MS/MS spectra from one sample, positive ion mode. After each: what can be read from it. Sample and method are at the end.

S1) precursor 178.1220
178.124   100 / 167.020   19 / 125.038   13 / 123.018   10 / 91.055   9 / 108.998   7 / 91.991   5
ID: The ion is C11H16NO+. This scan alone may not settle the call. Observed at 8.8 min.

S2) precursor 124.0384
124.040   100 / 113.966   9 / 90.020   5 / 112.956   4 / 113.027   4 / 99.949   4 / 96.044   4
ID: Tentative composition C6H6NO2+. This scan alone may not settle the call. Observed at 9.2 min.

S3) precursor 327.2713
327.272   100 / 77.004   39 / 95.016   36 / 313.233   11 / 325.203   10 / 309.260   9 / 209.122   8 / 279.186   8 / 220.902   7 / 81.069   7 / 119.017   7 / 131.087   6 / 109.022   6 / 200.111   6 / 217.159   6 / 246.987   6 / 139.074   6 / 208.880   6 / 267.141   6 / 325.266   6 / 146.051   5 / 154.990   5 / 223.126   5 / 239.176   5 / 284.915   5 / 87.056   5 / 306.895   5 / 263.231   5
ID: Mass differences fit H2O to 309.260. Fragments with one fitting formula: 87.056 C3H7N2O+. No confident formula. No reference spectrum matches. Observed at 8.9 min.

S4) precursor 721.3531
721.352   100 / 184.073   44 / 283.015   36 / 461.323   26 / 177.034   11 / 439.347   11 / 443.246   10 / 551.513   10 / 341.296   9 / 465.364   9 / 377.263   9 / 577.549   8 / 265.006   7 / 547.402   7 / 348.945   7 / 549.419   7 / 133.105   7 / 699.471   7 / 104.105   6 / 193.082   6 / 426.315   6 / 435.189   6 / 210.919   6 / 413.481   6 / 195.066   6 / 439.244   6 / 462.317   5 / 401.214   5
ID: Fragments with one fitting formula: 104.105 C5H14NO+. No confident formula. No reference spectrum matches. Observed at 9.2 min.

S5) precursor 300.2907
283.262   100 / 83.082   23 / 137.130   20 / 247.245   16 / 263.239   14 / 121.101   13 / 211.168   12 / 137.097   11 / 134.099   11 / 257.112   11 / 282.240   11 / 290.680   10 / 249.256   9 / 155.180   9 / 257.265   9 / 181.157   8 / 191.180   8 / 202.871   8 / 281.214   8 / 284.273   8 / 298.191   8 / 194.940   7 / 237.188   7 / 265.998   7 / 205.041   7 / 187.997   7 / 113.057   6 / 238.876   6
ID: Tentative composition C18H38NO2+. Observed at 8.9 min.
Peak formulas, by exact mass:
- 283.262 C18H35O2+
- 155.180 C11H23+
- 137.097 C9H13O+
- 121.101 C9H13+

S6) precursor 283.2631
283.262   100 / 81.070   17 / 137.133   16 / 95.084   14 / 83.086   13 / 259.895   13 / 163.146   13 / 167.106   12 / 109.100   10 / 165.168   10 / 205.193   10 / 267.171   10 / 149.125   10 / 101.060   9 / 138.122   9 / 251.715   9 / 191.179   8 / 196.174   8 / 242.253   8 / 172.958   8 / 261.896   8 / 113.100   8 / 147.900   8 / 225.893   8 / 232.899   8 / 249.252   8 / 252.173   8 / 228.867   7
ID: The ion is C18H35O2+. Observed at 8.9 min.

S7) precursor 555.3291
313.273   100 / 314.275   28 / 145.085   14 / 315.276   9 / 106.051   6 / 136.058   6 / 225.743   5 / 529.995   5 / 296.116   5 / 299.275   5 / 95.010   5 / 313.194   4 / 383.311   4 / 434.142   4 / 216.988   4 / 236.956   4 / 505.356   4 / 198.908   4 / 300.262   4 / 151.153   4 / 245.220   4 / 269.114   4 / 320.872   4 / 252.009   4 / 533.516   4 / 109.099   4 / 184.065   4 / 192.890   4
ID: Tentative composition C26H52O10P+. Observed at 8.7 min.
Peak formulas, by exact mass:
- 383.311 C23H43O4+
- 313.273 C19H37O3+
- 299.275 C22H35+
- 216.988 C7H6O6P+
- 145.085 C7H13O3+

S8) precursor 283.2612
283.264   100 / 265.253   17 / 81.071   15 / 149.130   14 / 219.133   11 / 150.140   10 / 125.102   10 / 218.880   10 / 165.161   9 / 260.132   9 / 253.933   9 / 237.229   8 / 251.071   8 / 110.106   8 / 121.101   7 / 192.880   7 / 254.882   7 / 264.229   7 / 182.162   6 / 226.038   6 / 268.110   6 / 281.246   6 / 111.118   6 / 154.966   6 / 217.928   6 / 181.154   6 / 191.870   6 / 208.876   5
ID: The ion is C18H35O2+. This scan alone may not settle the call. Observed at 9.0 min.

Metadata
Acquired on: maXis
Sample metadata: run type: blank
Study: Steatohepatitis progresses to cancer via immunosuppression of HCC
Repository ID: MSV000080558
